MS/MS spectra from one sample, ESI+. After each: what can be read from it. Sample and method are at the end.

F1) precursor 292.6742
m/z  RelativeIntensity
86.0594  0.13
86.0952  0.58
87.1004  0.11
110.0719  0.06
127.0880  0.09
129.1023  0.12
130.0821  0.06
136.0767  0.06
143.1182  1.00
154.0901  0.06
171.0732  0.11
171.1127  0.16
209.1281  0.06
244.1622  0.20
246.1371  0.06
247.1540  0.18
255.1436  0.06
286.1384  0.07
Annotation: Small ions: 86.0952 C5H12N+, 86.0594 C4H8NO+. Possible markers: 86.0952 (leucine or isoleucine immonium). No confident formula. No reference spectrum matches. Eluted at 43 s.

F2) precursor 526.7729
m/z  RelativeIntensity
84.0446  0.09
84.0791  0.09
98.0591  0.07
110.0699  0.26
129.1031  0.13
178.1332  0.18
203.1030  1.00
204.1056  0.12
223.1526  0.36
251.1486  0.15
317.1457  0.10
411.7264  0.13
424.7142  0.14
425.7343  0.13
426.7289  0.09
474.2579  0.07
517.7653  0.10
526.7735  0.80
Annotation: Small ions: 129.1031 C6H13N2O+, 84.0446 C4H6NO+. No confident formula. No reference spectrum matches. Eluted at 49 s.

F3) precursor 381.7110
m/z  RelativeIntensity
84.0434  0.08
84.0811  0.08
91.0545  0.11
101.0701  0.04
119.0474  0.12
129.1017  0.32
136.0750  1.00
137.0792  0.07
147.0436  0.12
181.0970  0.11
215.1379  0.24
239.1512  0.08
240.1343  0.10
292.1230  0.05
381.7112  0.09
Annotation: Small ions: 91.0545 C7H7+, 84.0811 C5H10N+. No confident formula. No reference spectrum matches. Eluted at 37 s.

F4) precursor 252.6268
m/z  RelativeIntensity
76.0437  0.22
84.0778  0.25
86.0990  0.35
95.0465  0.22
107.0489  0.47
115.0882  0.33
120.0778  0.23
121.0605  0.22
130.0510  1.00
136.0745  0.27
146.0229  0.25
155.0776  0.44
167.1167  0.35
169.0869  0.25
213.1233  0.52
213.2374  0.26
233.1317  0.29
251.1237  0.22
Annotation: No confident formula. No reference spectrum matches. Eluted at 46 s.

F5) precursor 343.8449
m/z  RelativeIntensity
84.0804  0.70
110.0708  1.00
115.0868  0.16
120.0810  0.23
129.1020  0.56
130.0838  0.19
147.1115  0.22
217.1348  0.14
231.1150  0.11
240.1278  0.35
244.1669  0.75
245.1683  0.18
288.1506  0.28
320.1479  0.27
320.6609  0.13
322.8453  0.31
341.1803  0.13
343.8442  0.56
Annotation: Small ions: 120.0810 C8H10N+, 115.0868 C5H11N2O+, 84.0804 C5H10N+. Possible markers: 120.0810 (phenylalanine immonium), 84.0804 (lysine or pipecolate immonium). No confident formula. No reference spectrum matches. Eluted at 39 s.

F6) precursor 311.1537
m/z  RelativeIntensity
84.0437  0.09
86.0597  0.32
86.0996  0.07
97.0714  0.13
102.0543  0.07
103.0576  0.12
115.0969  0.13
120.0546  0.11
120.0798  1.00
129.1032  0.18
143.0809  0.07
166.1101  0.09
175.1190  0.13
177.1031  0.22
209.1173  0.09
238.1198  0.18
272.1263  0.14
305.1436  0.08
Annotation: Small ions: 115.0969 C4H11N4+, 102.0543 C4H8NO2+, 86.0597 C4H8NO+, 84.0437 C4H6NO+. No confident formula. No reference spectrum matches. Eluted at 44 s.

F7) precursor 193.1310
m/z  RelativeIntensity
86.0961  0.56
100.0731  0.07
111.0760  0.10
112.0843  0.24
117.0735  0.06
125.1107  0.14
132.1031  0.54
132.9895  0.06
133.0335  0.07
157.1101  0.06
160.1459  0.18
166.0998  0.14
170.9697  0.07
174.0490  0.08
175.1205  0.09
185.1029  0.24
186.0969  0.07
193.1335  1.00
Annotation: Losses from the precursor: H2O to 175.1205, 2 H2O to 157.1101. Small ions: 86.0961 C5H12N+. Possible markers: 86.0961 (leucine or isoleucine immonium). No confident formula. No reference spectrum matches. Eluted at 40 s.

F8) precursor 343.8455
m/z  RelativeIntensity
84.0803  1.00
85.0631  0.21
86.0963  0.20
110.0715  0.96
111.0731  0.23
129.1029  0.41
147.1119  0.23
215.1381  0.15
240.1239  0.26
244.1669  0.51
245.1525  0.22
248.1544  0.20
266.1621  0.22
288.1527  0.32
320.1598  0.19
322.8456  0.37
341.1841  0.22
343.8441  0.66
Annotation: Small ions: 129.1029 C6H13N2O+, 86.0963 C5H12N+, 84.0803 C5H10N+. Possible markers: 86.0963 (leucine or isoleucine immonium), 84.0803 (lysine or pipecolate immonium). No confident formula. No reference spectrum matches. Eluted at 37 s.

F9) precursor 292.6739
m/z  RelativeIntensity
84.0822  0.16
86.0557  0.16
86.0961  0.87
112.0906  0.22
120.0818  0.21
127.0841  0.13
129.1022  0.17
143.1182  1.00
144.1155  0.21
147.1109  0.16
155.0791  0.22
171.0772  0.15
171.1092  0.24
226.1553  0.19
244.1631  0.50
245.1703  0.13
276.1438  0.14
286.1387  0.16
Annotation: Small ions: 86.0961 C5H12N+. Possible markers: 86.0961 (leucine or isoleucine immonium). No confident formula. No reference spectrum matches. Eluted at 41 s.

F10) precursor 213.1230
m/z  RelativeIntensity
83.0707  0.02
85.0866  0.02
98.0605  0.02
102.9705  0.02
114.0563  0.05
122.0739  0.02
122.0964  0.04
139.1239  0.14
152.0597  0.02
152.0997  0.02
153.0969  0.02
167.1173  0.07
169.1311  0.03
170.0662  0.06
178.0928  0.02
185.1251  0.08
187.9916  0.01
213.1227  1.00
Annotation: Composition C10H17N2O3+; not identified further. A better scan would help confirm this. Eluted at 45 s.

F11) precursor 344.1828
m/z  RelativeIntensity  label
84.0809  0.25  C5H10N+
86.0967  0.59  C5H12N+
112.0883  0.17
116.0703  1.00  C5H10NO2+
139.0865  0.20  C7H11N2O+
143.1174  0.13  C7H15N2O+
167.0786  0.12
169.1331  0.18  C9H17N2O+ (loss of C6H9NO5)
185.1651  0.48  C10H21N2O+ (loss of C5H5NO5)
187.1061  0.63  C8H15N2O3+ (loss of C7H11NO3)
201.1239  0.49  C9H17N2O3+ (loss of C6H9NO3)
211.1438  0.14  C11H19N2O2+ (loss of C4H7NO4)
213.1619  0.14
227.1028  0.25  C10H15N2O4+ (loss of C5H11NO2)
229.1169  0.50  C10H17N2O4+ (loss of C5H9NO2)
244.1361  0.27
245.1261  0.14  C14H17N2O2+ (loss of CH9NO4)
334.1787  0.15
Annotation: C15H26N3O6+; most likely C15H25N3O6 as [M+H]+. No structure assigned. A better scan would help confirm this. Eluted at 33 s.

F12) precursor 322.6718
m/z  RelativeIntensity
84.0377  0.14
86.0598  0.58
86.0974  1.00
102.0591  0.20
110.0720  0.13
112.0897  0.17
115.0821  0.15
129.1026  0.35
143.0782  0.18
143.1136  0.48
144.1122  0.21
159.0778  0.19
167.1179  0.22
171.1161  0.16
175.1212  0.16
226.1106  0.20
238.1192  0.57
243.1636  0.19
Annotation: Small ions: 86.0974 C5H12N+, 86.0598 C4H8NO+. Possible markers: 86.0974 (leucine or isoleucine immonium). No confident formula. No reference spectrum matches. Eluted at 36 s.

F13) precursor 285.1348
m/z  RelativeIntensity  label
82.0528  0.07
83.0599  0.03  C4H7N2+
84.0859  0.02
95.0587  0.03
109.0974  0.02
110.0706  0.35  C5H8N3+ (loss of C10H9NO2)
111.0733  0.02
120.0810  0.12  C8H10N+ (loss of C7H7N3O2)
124.0886  0.02
129.0990  0.02
130.0649  0.02  C9H8N+ (loss of C6H9N3O2)
166.0571  0.05
212.0916  0.02
212.1178  0.14  C13H14N3+ (loss of C2H3NO2)
213.1199  0.03
257.1374  0.11  C14H17N4O+ (loss of CO)
268.1010  0.05
285.1335  1.00  precursor
Annotation: [M+H]+ of C15H16N4O2; a weak lead is CYCLO(-HIS-PHE), O=C1NC(Cc2cnc[nH]2)C(=O)NC1Cc1ccccc1 or something close to it. Likely class: Carboxylic acids and derivatives. Eluted at 47 s.
Possible structures (probability): CYCLO(-HIS-PHE), O=C1NC(Cc2cnc[nH]2)C(=O)NC1Cc1ccccc1 as [M+H]+ (0.68); Phe-his, NC(Cc1ccccc1)C(=O)NC(Cc1cnc[nH]1)C(=O)O as [M+H-H2O]+ (0.09); none of these (0.23)

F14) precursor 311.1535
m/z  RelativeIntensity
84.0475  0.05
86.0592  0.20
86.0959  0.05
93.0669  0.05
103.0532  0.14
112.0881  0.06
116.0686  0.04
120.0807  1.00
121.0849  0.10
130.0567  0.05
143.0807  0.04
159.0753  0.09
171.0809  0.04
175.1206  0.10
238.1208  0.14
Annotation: Small ions: 120.0807 C8H10N+, 86.0592 C4H8NO+. Possible markers: 120.0807 (phenylalanine immonium). No confident formula. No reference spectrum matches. Eluted at 42 s.

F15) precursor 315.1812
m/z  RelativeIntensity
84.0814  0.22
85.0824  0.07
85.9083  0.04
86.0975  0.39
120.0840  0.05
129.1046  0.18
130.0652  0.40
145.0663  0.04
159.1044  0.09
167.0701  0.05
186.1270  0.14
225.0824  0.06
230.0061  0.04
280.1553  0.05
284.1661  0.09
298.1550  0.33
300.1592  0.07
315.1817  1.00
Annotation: Tentative composition C17H23N4O2+. Eluted at 44 s.

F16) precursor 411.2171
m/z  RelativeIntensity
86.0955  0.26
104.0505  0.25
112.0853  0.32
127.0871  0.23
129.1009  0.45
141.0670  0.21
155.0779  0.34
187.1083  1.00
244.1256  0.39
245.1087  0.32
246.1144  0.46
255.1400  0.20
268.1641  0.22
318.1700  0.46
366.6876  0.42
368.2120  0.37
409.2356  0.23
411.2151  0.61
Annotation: Losses from the precursor: HNCO to 368.2120. Small ions: 127.0871 C6H11N2O+, 86.0955 C5H12N+. Possible markers: 86.0955 (leucine or isoleucine immonium). No confident formula. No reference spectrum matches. Eluted at 44 s.

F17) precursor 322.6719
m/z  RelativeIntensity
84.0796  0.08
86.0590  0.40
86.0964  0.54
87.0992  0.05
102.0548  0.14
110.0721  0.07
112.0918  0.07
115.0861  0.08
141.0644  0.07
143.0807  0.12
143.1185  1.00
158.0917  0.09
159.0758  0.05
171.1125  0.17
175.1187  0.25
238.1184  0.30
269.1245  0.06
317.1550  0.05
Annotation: Small ions: 115.0861 C5H11N2O+, 102.0548 C4H8NO2+, 86.0964 C5H12N+, 86.0590 C4H8NO+, 84.0796 C5H10N+. Possible markers: 86.0964 (leucine or isoleucine immonium). No confident formula. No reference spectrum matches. Eluted at 35 s.

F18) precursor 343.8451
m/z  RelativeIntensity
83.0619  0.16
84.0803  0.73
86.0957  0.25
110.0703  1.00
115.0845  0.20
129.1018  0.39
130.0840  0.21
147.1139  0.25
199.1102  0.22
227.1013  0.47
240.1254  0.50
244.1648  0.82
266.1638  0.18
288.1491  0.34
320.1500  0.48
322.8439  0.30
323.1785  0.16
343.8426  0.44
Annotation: Small ions: 86.0957 C5H12N+, 84.0803 C5H10N+. Possible markers: 86.0957 (leucine or isoleucine immonium), 84.0803 (lysine or pipecolate immonium). No confident formula. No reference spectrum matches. Eluted at 40 s.

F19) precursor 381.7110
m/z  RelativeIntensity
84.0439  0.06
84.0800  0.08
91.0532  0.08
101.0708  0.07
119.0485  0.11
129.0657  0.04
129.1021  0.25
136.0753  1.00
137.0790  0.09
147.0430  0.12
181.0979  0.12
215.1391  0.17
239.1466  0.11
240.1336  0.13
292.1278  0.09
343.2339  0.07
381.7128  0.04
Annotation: Small ions: 101.0708 C4H9N2O+, 84.0800 C5H10N+, 84.0439 C4H6NO+. No confident formula. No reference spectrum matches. Eluted at 36 s.

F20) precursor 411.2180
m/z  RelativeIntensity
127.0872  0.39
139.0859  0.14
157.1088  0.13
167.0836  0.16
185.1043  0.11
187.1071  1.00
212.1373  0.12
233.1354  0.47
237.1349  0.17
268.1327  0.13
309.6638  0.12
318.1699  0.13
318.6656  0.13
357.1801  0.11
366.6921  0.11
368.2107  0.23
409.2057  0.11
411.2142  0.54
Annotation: Losses from the precursor: HNCO to 368.2107. Small ions: 127.0872 C6H11N2O+. No confident formula. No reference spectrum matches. Eluted at 41 s.

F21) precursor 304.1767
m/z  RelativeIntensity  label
86.0960  0.01  C5H12N+
91.0539  0.03  C7H7+
98.0591  0.04  C5H8NO+
120.0801  0.04  C8H10N+ (loss of C7H12N4O2)
130.0665  0.01
172.1118  0.02  C12H14N+ (loss of C3H8N4O2)
175.0861  0.03  C10H11N2O+ (loss of C5H11N3O)
200.1067  0.04  C13H14NO+ (loss of C2H8N4O)
217.1331  0.10  C13H17N2O+ (loss of C2H5N3O)
218.1350  0.01
244.1427  0.01  C14H18N3O+ (loss of CH4N2O)
245.1282  0.30  C14H17N2O2+ (loss of CH5N3)
246.1328  0.06
287.1497  0.06  C15H19N4O2+ (loss of NH3)
304.1766  1.00  precursor
Annotation: [M+H]+ of C15H21N5O2; probably N=C(N)NCCCC1NC(=O)C(Cc2ccccc2)NC1=O or a near isomer. Likely class: Carboxylic acids and derivatives. Eluted at 49 s.
Possible structures for C15H21N5O2 [M+H]+ (probability): N=C(N)NCCCC1NC(=O)C(Cc2ccccc2)NC1=O (0.75); none of these (0.25)

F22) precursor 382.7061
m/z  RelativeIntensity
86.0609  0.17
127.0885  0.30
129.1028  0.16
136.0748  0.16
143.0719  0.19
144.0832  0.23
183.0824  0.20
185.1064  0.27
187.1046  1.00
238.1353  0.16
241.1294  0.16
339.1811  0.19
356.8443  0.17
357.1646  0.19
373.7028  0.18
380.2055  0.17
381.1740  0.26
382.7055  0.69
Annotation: Small ions: 129.1028 C6H13N2O+, 86.0609 C4H8NO+. No confident formula. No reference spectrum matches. Eluted at 34 s.

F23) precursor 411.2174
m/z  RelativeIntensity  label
86.0595  0.10  C4H8NO+
127.0843  0.12
139.0877  0.08
155.0815  0.17
187.1089  1.00  C11H13N3+•
219.1296  0.09
226.1141  0.08
233.1309  0.22  C18H17+ (loss of C8H10N4O)
311.1820  0.11
313.1920  0.07  C24H25+ (loss of C2H2N4O)
318.1598  0.17  C20H20N3O+ (loss of C6H7N)
318.6703  0.07
340.2106  0.10
352.7008  0.07
357.1808  0.15  C23H23N3O+•
366.6947  0.13
402.2162  0.08
411.2166  0.28  precursor
Annotation: Tentative composition C26H27N4O+. Eluted at 41 s.

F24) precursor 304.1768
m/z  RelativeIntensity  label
86.0965  0.02  C5H12N+
91.0539  0.04  C7H7+
98.0594  0.05  C5H8NO+
120.0794  0.05  C8H10N+ (loss of C7H12N4O2)
172.1111  0.03  C12H14N+ (loss of C3H8N4O2)
175.0862  0.03  C10H11N2O+ (loss of C5H11N3O)
200.1058  0.05  C13H14NO+ (loss of C2H8N4O)
217.1329  0.11  C13H17N2O+ (loss of C2H5N3O)
218.1367  0.02
244.1428  0.02  C14H18N3O+ (loss of CH4N2O)
245.1284  0.32  C14H17N2O2+ (loss of CH5N3)
246.1309  0.04
287.1508  0.07  C15H19N4O2+ (loss of NH3)
304.1768  1.00  precursor
Annotation: [M+H]+ of C15H21N5O2; probably N=C(N)NCCCC1NC(=O)C(Cc2ccccc2)NC1=O or a near isomer. Likely class: Carboxylic acids and derivatives. Eluted at 48 s.
Possible structures for C15H21N5O2 [M+H]+ (probability): N=C(N)NCCCC1NC(=O)C(Cc2ccccc2)NC1=O (0.75); none of these (0.25)

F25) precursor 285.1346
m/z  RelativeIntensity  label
82.0516  0.06
83.0594  0.02  C4H7N2+
84.0807  0.02  C5H10N+
86.0951  0.01  C5H12N+ (loss of C10H5N3O2)
93.0444  0.02  C5H5N2+ (loss of C10H12N2O2)
110.0706  0.34  C5H8N3+ (loss of C10H9NO2)
111.0727  0.02
120.0797  0.13  C8H10N+ (loss of C7H7N3O2)
121.0399  0.02  C6H5N2O+ (loss of C9H12N2O)
138.0674  0.03
166.0597  0.05  C7H8N3O2+ (loss of C8H9N)
212.1167  0.10  C13H14N3+ (loss of C2H3NO2)
257.1389  0.08  C14H17N4O+ (loss of CO)
258.1435  0.02
267.1243  0.03  C15H15N4O+ (loss of H2O)
268.1089  0.04  C15H14N3O2+ (loss of NH3)
285.1341  1.00  precursor
Annotation: [M+H]+ of C15H16N4O2; a weak lead is CYCLO(-HIS-PHE), O=C1NC(Cc2cnc[nH]2)C(=O)NC1Cc1ccccc1 or something close to it. Likely class: Carboxylic acids and derivatives. Eluted at 49 s.
Possible structures (probability): CYCLO(-HIS-PHE), O=C1NC(Cc2cnc[nH]2)C(=O)NC1Cc1ccccc1 as [M+H]+ (0.69); Phe-his, NC(Cc1ccccc1)C(=O)NC(Cc1cnc[nH]1)C(=O)O as [M+H-H2O]+ (0.09); none of these (0.22)

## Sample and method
Study organism: Homo sapiens
Instrument: maXis
Material: culture supernatant
Strain: Propionibacterium acnes HL038PA1
Method: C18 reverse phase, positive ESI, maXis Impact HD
Extract: SPE, 100% methanol elution
Setting: anaerobic
Medium: brain heart infusion broth
Data set: HMP cultures full set
